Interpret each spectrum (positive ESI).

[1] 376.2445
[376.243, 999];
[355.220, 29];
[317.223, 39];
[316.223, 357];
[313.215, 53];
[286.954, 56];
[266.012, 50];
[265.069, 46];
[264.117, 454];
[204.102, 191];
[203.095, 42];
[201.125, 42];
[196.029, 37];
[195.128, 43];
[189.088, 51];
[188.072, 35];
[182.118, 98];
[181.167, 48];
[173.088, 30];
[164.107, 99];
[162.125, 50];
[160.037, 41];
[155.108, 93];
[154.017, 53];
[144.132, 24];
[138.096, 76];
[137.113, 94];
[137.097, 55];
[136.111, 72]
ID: Fragments: 316.223 C18H31NNaO2+, 204.102 C12H14NO2+, 164.107 C10H14NO+. Tentative composition C20H35NNaO4+. Estimated probability 0.80. Eluted at 414 s.

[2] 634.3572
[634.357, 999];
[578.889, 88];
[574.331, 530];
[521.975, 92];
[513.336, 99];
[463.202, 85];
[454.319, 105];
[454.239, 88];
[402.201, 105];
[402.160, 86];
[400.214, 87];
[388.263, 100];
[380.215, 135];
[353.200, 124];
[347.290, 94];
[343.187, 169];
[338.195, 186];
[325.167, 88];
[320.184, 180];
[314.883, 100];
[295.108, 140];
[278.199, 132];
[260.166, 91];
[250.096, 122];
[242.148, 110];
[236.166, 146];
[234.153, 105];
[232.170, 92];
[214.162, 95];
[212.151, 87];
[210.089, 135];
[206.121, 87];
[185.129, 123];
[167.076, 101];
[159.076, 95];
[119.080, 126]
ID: Tentative composition C30H48N7O8+. The call may need more than this one scan. Estimated probability 0.54. Eluted at 419 s.

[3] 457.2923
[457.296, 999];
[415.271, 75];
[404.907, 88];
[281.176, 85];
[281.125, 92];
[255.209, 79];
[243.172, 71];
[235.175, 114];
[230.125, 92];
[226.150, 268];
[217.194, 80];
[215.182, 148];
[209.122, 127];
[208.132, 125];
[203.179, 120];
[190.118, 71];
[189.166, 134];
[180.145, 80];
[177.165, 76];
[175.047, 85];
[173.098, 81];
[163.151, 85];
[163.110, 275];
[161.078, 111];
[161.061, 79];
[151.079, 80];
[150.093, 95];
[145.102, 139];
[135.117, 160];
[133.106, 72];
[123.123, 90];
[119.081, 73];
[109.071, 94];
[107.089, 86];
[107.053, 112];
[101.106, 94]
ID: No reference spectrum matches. No confident formula. Low-mass fragments fit 145.102 C11H13+, 135.117 C10H15+, 119.081 C4H11N2O2+. Eluted at 420 s.

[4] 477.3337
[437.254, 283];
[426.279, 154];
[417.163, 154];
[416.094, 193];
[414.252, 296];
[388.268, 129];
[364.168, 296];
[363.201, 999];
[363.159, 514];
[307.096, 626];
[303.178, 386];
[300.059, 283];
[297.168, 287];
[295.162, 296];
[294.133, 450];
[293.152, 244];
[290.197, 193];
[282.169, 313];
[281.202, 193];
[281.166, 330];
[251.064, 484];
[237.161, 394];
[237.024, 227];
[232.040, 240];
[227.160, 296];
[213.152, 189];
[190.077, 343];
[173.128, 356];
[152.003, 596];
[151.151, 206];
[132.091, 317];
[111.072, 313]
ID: Ion formula C30H46NaO3+; adduct and structure open. This ion alone may not settle the call. Eluted at 422 s.

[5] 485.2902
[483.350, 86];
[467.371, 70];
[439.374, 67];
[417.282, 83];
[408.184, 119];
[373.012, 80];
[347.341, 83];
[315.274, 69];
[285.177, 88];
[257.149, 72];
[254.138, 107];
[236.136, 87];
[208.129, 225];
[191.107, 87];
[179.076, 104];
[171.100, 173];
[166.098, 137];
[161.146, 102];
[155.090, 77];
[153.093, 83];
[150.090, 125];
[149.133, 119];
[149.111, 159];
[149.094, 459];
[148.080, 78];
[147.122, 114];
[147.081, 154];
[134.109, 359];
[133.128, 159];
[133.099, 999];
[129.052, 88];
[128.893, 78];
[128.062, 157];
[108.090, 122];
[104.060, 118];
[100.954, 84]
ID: Fragment formulas: 191.107 C12H15O2+, 149.133 C11H17+, 147.081 C10H11O+. Tentative composition C29H41O6+. Much of the strong signal is not assigned to this ion. Eluted at 423 s.

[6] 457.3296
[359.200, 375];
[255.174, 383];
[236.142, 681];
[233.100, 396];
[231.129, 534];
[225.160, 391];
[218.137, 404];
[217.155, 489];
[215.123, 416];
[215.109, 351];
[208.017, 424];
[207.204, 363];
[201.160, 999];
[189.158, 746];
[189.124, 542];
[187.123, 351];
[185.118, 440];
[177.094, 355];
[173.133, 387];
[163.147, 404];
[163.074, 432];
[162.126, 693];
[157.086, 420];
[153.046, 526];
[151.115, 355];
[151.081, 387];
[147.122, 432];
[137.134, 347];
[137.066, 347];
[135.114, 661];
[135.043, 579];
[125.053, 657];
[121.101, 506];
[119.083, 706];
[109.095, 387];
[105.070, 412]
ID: Tentative composition C29H45O4+. This scan alone may not settle the call. Much of the strong signal is not assigned to this ion. Eluted at 428 s.

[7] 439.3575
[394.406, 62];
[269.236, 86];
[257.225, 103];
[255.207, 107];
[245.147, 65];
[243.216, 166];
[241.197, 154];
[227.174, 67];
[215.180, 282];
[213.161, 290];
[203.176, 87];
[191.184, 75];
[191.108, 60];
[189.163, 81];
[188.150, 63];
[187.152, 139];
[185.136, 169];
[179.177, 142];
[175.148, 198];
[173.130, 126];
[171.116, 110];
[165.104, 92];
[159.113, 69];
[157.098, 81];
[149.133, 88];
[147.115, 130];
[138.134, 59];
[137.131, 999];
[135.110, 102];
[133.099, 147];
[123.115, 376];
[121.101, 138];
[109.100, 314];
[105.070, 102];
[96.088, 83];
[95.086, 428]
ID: Fragments: 241.197 C18H25+, 215.180 C16H23+, 175.148 C13H19+, 171.116 C13H15+, 121.101 C9H13+, 95.086 C7H11+. Ion formula C30H47O2+; adduct and structure open. Much of the strong signal is not assigned to this ion. Eluted at 430 s.

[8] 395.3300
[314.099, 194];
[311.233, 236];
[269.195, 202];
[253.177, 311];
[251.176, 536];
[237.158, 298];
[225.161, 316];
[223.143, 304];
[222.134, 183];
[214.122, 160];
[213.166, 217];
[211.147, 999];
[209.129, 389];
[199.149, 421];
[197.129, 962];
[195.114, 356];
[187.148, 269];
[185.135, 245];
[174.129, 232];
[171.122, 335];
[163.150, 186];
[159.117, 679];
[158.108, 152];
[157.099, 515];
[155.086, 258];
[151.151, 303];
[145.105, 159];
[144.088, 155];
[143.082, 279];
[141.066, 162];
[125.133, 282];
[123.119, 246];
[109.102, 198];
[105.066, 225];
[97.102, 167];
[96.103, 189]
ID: Fragments: 211.147 C16H19+, 159.117 C12H15+. Tentative composition C28H43O+. Much of the strong signal is not assigned to this ion. Eluted at 433 s.

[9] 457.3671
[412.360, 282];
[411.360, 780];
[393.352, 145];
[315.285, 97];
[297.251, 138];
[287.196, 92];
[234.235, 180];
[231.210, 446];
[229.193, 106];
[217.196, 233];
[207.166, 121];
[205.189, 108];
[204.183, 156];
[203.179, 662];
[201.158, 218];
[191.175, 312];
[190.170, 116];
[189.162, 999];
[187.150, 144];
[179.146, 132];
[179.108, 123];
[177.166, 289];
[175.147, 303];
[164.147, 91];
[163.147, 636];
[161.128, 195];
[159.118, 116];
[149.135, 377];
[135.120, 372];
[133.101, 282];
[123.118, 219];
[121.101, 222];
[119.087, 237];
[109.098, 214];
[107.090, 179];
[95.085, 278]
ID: Fragments: 411.360 C29H47O+, 231.210 C17H27+, 203.179 C15H23+, 175.147 C13H19+, 163.147 C12H19+, 133.101 C10H13+. Ion C30H49O3+, likely [M+H]+ of C30H48O3; structure open. Eluted at 436 s.

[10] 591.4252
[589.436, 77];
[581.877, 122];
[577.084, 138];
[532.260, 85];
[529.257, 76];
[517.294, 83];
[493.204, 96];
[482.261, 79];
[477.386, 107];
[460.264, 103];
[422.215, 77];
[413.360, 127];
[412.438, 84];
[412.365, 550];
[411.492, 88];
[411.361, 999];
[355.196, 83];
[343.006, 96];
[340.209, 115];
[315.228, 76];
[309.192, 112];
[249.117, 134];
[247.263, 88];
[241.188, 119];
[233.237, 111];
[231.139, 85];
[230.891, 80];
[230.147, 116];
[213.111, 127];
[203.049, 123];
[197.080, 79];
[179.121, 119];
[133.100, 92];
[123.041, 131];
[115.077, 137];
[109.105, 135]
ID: Tentative composition C35H59O7+. This scan alone may not settle the call. Much of the strong signal is not assigned to this ion. Eluted at 444 s.

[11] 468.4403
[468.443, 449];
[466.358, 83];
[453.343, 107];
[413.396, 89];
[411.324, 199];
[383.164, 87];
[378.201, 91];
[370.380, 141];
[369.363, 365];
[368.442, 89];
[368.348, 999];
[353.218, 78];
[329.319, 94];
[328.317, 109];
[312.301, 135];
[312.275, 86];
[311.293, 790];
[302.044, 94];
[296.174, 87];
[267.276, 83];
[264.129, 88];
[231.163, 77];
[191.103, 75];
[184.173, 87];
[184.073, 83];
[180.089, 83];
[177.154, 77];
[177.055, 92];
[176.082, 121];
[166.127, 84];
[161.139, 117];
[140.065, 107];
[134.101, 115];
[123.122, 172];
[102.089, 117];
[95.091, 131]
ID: Fragments: 413.396 C26H53O3+, 311.293 C20H39O2+. Tentative composition C29H58NO3+. Much of the strong signal is not assigned to this ion. Eluted at 444 s.

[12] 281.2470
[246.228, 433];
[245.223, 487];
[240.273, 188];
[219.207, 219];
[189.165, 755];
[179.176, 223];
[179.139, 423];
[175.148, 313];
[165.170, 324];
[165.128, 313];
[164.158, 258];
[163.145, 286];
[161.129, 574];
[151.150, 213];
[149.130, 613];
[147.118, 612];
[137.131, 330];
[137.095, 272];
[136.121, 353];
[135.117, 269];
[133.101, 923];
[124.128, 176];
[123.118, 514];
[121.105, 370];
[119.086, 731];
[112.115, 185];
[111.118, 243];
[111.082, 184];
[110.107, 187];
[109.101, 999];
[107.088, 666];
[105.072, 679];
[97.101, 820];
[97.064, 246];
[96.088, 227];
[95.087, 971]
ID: Ion formula C18H33O2+; adduct and structure open. This scan alone may not settle the call. Much of the strong signal is not assigned to this ion. Eluted at 447 s.

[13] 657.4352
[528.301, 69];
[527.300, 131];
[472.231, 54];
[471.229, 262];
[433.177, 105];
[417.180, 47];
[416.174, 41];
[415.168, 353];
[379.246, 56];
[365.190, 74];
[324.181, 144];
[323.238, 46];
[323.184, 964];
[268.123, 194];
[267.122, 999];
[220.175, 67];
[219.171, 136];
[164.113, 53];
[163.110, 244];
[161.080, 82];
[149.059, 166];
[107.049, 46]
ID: Tentative composition C39H61O8+. This scan alone may not settle the call. Estimated probability 0.73. Eluted at 450 s.
Structure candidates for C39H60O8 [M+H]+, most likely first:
CC(C)(C)c1cc(CCC(=O)OCC(CO)(CO)COC(=O)CCc2cc(C(C)(C)C)c(O)c(C(C)(C)C)c2)cc(C(C)(C)C)c1O (0.24)
CC(C)(C)c1cc(CCC(=O)OCC(C)(COC(=O)CCc2cc(C(C)(C)C)c(O)c(C(C)(C)C)c2)C(O)O)cc(C(C)(C)C)c1O (0.13)
something else (0.63)

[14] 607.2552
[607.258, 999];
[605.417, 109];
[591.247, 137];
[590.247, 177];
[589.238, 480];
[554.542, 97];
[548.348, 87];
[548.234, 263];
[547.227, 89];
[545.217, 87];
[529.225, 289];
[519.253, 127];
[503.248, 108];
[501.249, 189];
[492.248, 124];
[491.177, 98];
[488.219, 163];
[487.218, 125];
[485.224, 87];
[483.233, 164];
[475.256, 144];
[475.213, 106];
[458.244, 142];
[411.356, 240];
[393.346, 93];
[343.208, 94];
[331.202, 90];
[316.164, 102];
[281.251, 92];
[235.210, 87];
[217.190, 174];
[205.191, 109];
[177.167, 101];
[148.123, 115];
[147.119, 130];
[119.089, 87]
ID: Fragment formulas: 529.225 C33H29N4O3+, 503.248 C32H31N4O2+, 491.177 C34H23N2O2+, 343.208 C25H27O+. Tentative composition C35H35N4O6+. Eluted at 454 s.

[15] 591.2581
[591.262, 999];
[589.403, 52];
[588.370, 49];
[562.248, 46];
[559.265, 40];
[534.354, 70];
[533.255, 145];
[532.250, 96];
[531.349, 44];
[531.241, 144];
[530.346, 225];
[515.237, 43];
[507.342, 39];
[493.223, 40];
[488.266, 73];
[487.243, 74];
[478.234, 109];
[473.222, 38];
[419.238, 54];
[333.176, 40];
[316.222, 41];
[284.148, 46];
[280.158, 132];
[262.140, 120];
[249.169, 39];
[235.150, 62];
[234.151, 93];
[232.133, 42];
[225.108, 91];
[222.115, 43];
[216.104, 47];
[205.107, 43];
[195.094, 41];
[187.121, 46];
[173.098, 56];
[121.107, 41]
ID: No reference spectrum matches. No confident formula. Mass differences fit C2H4O2 to 531.241. Eluted at 455 s.

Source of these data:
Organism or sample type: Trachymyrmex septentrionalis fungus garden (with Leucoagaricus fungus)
Instrument: maXis
Setting: Florida (colony collection site)
Material: fungus garden
Health: healthy
Method: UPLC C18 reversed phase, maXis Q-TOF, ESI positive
Latitude and longitude as deposited: 30.46 N, 84.38 W
Extract: dichloromethane-methanol 2:1
Project: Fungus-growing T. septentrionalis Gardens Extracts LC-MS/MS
Keywords: Trachymyrmex septentrionalis
